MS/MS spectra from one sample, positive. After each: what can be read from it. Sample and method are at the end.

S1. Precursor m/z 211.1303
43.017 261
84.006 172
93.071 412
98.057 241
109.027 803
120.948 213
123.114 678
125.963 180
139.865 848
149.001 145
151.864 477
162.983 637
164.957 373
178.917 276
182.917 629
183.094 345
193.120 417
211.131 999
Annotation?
Best ion formula, uncertain: C10H20NaO3+. Much of the strong signal is not assigned to this ion.

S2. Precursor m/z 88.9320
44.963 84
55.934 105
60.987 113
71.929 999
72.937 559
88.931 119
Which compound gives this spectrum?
Reads as inorganic or metal-containing ion. Estimated probability 0.80.

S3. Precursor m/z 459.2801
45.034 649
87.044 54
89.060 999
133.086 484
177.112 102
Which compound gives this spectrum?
Likely decaethylene glycol, OCCOCCOCCOCCOCCOCCOCCOCCOCCOCCO (C20H42O11, [M+H]+). Estimated probability 0.81.
Annotated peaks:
- 45.034 C2H5O+
- 87.044 C4H7O2+
- 89.060 C4H9O2+ (*CCOCCO)
- 133.086 C6H13O3+ (*CCOCCOCCO)
- 177.112 C8H17O4+ (*CCOCCOCCOCCO)
Possible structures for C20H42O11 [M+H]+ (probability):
- 0.81 decaethylene glycol, OCCOCCOCCOCCOCCOCCOCCOCCOCCOCCO
- 0.19 none of these

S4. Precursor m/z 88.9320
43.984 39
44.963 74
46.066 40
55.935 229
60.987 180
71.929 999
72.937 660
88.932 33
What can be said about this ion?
Reads as inorganic or metal-containing ion. Estimated probability 0.80.

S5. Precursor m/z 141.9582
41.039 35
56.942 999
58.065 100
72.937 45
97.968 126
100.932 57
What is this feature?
Reads as inorganic or metal-containing ion. Estimated probability 0.80.

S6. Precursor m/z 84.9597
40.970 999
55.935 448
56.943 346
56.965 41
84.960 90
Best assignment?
Reads as inorganic or metal-containing ion. Estimated probability 0.80.

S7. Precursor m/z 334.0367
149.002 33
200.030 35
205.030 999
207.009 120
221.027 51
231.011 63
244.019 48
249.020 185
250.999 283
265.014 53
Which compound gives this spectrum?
Reads as iron adduct ion (FeC14H16NO5+). Estimated probability 0.60.

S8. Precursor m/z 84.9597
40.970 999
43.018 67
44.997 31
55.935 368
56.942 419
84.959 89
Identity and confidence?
Reads as inorganic or metal-containing ion. Estimated probability 0.80.

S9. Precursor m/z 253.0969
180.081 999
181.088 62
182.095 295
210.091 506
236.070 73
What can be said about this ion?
[M+H]+ of C15H12N2O2; best candidate, uncertain: Oxcarbazepine, NC(=O)N1c2ccccc2CC(=O)c2ccccc21. Estimated probability 0.61.
Annotated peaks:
- 180.081 C13H10N+ loss of C2H3NO2
- 182.095 C13H12N+ loss of C2HNO2
- 210.091 C14H12NO+ loss of HNCO
- 236.070 C15H10NO2+ loss of NH3
Possible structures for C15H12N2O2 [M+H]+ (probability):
- 0.61 Oxcarbazepine, NC(=O)N1c2ccccc2CC(=O)c2ccccc21
- 0.19 Carbamazepine-10,11-epoxide, NC(=O)N1c2ccccc2C2OC2c2ccccc21
- 0.20 none of these

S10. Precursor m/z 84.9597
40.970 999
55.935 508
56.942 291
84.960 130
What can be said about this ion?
Reads as inorganic or metal-containing ion. Estimated probability 0.80.

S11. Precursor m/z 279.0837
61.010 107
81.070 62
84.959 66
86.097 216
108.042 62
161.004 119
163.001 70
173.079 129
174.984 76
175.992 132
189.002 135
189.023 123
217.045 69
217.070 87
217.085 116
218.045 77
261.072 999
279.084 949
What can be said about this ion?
Small ions: 86.097 C5H12N+, 81.070 C6H9+. Often a marker: 86.097 (leucine or isoleucine immonium); isomers are possible. Formula: undetermined. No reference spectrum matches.

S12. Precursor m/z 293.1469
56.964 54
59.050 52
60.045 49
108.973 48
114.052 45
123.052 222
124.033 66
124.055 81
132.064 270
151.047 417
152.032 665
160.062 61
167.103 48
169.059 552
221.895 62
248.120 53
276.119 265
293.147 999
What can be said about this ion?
Ion C13H22N2NaO4+, likely [M+Na]+ of C13H22N2O4; structure open. Class: Carboxylic acids and derivatives. This scan alone may not settle the call. Estimated probability 0.73.
Annotated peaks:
- 59.050 C3H7O+
- 60.045 C2H6NO+
- 114.052 C3H9NNaO2+
- 151.047 C5H8N2NaO2+
- 152.032 C5H7NNaO3+
- 167.103 C8H16NaO2+
- 169.059 C5H10N2NaO3+
- 293.147 precursor

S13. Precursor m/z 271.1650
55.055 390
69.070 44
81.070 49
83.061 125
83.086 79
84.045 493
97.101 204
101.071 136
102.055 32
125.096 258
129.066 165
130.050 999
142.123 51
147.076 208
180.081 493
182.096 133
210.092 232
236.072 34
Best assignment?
Probably FA 8:1 amide of glutamine, C13H22N2O4, as [M+H]+. Estimated probability 0.76.
Annotated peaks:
- 55.055 C4H7+
- 69.070 C5H9+
- 81.070 C6H9+
- 83.061 C4H7N2+
- 83.086 C6H11+
- 84.045 C4H6NO+
- 97.101 C7H13+
- 101.071 C4H9N2O+
- 125.096 C8H13O+
- 129.066 C5H9N2O2+
- 130.050 C5H8NO3+
- 142.123 C8H16NO+
- 147.076 C5H11N2O3+
- 182.096 C13H12N+ loss of H11NO4

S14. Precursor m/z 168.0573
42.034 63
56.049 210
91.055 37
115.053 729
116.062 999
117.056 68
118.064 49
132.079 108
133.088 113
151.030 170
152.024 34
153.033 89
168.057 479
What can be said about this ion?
Ion C9H11ClN+, likely [M+H]+ of C9H10ClN; structure open. Estimated probability 0.75.
Annotated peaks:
- 42.034 C2H4N+
- 56.049 C3H6N+
- 116.062 C9H8+•
- 151.030 C9H8Cl+ loss of NH3
- 168.057 precursor

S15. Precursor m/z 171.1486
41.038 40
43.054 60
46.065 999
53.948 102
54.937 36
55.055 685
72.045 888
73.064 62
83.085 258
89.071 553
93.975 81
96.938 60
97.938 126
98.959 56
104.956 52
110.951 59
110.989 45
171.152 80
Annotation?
Likely 3-Cyclohexyl-1,1-dimethylurea, CN(C)C(=O)NC1CCCCC1 (C9H18N2O, [M+H]+). Estimated probability 0.90.
Annotated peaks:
- 41.038 C3H5+
- 43.054 C3H7+
- 46.065 C2H8N+
- 55.055 C4H7+
- 72.045 C3H6NO+ loss of C6H13N
- 73.064 C4H9O+ loss of C5H10N2
- 83.085 C6H11+ (*C1CCCCC1)
- 89.071 C3H9N2O+ loss of C6H10
Possible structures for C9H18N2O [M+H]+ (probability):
- 0.90 3-Cyclohexyl-1,1-dimethylurea, CN(C)C(=O)NC1CCCCC1
- 0.10 none of these

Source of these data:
Organism: Homo sapiens
Acquired on: 6545 Q-TOF LC/MS
Study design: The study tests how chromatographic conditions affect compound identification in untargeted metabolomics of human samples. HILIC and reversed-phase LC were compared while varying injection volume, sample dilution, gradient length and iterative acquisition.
Run details: dose: 20 uL injection
Project: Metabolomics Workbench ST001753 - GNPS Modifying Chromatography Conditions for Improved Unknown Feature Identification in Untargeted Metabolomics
